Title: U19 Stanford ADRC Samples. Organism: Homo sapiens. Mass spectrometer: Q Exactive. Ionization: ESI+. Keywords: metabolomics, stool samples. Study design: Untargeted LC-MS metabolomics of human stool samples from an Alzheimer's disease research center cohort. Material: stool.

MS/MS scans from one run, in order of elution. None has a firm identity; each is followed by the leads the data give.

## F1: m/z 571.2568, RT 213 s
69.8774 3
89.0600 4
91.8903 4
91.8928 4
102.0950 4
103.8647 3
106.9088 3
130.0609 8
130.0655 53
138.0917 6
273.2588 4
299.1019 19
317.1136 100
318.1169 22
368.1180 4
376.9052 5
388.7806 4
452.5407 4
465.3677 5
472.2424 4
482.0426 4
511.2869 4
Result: Ion C32H35N4O6+, likely [M+H]+ of C32H34N4O6; structure open. A better scan would help confirm this.
Assigned peaks: 130.0609 C4H8N3O2+; 130.0655 C9H8N+; 138.0917 C8H12NO+; 299.1019 C16H15N2O4+; 317.1136 C16H17N2O5+

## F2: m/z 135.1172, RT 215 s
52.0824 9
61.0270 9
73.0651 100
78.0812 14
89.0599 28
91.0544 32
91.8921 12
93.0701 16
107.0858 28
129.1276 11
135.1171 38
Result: Composition C10H15+; not identified further.

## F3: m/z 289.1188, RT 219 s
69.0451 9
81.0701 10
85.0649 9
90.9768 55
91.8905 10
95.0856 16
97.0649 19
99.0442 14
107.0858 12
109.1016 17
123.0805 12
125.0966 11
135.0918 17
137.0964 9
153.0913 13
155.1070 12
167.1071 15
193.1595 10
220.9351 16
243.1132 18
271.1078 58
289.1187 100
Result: Ion C15H17N2O4+, likely [M+H]+ of C15H16N2O4; structure open.
Assigned peaks: 69.0451 C3H5N2+; 81.0701 C6H9+; 85.0649 C5H9O+; 95.0856 C7H11+; 97.0649 C6H9O+; 99.0442 C5H7O2+; 107.0858 C8H11+; 109.1016 C8H13+; 123.0805 C8H11O+; 125.0966 C8H13O+; 135.0918 C8H11N2+; 137.0964 C9H13O+; 153.0913 C9H13O2+; 243.1132 C14H15N2O2+; 271.1078 C15H15N2O3+; 289.1187 C15H17N2O4+ (precursor)
Ranked candidates for C15H16N2O4 [M+H]+: 0.24 Apaziquone, Cn1c(C=CCO)c(CO)c2c1C(=O)C=C(N1CC1)C2=O; 0.76 something else

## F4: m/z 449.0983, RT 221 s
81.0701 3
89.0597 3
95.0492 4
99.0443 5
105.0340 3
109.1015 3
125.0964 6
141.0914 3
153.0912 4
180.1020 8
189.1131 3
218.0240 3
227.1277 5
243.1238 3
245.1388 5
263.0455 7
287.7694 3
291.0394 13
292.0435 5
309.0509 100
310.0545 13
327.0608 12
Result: By mass alone: 125.0964 C8H13O+, 99.0443 C5H7O2+. Ranked ion formulas (unconfirmed): C15H21N4O10S+ (score 0.09, explains 100%).

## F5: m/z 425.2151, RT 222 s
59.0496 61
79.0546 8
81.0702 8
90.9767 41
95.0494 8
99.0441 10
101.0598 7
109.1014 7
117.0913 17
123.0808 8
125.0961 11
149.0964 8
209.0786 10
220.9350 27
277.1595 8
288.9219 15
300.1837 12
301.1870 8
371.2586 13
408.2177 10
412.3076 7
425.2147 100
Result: By mass alone: 149.0964 C10H13O+, 123.0808 C8H11O+, 117.0913 C6H13O2+, 109.1014 C8H13+, 101.0598 C5H9O2+, 99.0441 C5H7O2+, 95.0494 C6H7O+, 81.0702 C6H9+, 79.0546 C6H7+, 59.0496 C3H7O+.

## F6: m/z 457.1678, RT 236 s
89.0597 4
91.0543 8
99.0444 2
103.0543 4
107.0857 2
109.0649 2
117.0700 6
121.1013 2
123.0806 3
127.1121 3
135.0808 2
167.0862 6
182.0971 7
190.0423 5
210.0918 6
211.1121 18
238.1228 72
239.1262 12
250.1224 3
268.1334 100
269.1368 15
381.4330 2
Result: By mass alone: 117.0700 C9H9+, 91.0543 C7H7+.

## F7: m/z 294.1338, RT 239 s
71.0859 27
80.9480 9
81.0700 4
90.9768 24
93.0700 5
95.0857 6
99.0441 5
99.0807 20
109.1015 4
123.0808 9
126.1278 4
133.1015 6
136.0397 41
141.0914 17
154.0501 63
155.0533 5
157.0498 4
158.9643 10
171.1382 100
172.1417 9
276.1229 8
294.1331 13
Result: Ion C15H20NO5+, likely [M+H]+ of C15H19NO5; structure open. Class: Benzene and substituted derivatives.
Assigned peaks: 71.0859 C5H11+; 81.0700 C6H9+; 93.0700 C7H9+; 95.0857 C7H11+; 99.0441 C5H7O2+; 99.0807 C6H11O+; 123.0808 C8H11O+; 133.1015 C10H13+; 136.0397 C7H6NO2+; 141.0914 C8H13O2+; 154.0501 C7H8NO3+; 157.0498 C7H9O4+; 276.1229 C15H18NO4+; 294.1331 C15H20NO5+ (precursor)
Ranked candidates for C15H19NO5 [M+H]+: 0.13 CCCCCC(=O)CC(=O)Nc1ccc(O)c(C(=O)O)c1 (in silico); 0.87 something else

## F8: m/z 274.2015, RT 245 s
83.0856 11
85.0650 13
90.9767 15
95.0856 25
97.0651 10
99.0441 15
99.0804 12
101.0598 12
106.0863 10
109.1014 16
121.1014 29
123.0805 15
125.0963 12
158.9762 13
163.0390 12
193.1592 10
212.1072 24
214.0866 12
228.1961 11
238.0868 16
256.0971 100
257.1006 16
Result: Ion formula probably C14H28NO4+.

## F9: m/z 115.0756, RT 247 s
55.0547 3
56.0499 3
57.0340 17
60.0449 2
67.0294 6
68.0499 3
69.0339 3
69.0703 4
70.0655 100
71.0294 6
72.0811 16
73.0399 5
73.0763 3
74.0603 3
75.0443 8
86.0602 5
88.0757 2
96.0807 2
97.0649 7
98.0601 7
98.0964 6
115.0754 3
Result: By mass alone: 97.0649 C6H9O+, 75.0443 C3H7O2+, 70.0655 C4H8N+, 57.0340 C3H5O+. Commonly read as 70.0655 (proline immonium), though other structures fit.

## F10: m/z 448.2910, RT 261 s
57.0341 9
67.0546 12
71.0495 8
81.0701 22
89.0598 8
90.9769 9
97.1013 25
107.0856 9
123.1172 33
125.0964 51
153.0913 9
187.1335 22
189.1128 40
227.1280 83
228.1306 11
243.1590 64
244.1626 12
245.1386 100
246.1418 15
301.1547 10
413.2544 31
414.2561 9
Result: Ion formula probably C22H42NO8+.
Assigned peaks: 57.0341 C3H5O+; 67.0546 C5H7+; 71.0495 C4H7O+; 81.0701 C6H9+; 89.0598 C4H9O2+; 97.1013 C7H13+; 107.0856 C8H11+; 123.1172 C9H15+; 125.0964 C8H13O+; 153.0913 C9H13O2+; 187.1335 C10H19O3+; 189.1128 C9H17O4+; 227.1280 C12H19O4+; 243.1590 C13H23O4+; 245.1386 C12H21O5+; 413.2544 C22H37O7+

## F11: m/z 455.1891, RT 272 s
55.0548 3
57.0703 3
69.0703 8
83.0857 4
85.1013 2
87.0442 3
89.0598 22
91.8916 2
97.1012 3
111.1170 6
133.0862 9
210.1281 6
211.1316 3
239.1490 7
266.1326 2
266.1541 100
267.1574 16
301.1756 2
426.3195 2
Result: By mass alone: 133.0862 C6H13O3+, 111.1170 C8H15+, 89.0598 C4H9O2+, 69.0703 C5H9+. Commonly read as 89.0598 (polyethylene glycol unit), though other structures fit.

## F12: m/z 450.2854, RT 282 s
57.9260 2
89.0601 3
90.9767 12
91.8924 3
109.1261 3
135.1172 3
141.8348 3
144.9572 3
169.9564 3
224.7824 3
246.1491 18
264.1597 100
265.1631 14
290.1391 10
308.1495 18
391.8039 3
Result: Ion formula probably C25H40NO6+.
Assigned peaks: 246.1491 C15H20NO2+; 264.1597 C15H22NO3+; 290.1391 C16H20NO4+; 308.1495 C16H22NO5+

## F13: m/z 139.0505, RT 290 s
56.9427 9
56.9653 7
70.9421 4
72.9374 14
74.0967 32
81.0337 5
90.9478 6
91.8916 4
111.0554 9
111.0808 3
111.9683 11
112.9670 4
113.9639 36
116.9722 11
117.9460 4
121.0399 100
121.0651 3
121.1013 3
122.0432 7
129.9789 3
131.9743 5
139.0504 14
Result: Ion C6H7N2O2+, likely [M+H]+ of C6H6N2O2; structure open.

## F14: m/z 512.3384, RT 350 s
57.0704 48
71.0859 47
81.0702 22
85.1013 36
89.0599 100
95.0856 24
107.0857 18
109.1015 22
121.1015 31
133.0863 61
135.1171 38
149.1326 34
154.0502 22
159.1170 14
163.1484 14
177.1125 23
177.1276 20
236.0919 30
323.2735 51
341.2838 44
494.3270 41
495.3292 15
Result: Ion C31H46NO5+, likely [M+H]+ of C31H45NO5; structure open. Class: Steroids and steroid derivatives. A better scan would help confirm this.
Assigned peaks: 57.0704 C4H9+; 71.0859 C5H11+; 81.0702 C6H9+; 85.1013 C6H13+; 95.0856 C7H11+; 107.0857 C8H11+; 109.1015 C8H13+; 121.1015 C9H13+; 135.1171 C10H15+; 149.1326 C11H17+; 154.0502 C7H8NO3+; 159.1170 C12H15+; 163.1484 C12H19+; 177.1276 C12H17O+; 236.0919 C12H14NO4+; 323.2735 C24H35+; 341.2838 C24H37O+; 494.3270 C31H44NO4+
Ranked candidates for C31H45NO5 [M+H]+: 0.16 CC(CCC(=O)Nc1ccc(O)c(C(=O)O)c1)C1CCC2C3CCC4CC(O)CCC4(C)C3CCC12C (in silico); 0.04 CC(CCC(=O)Nc1ccc(O)c(C(=O)O)c1)C1CCC2C3C(O)CC4CCCCC4(C)C3CCC12C; 0.80 something else
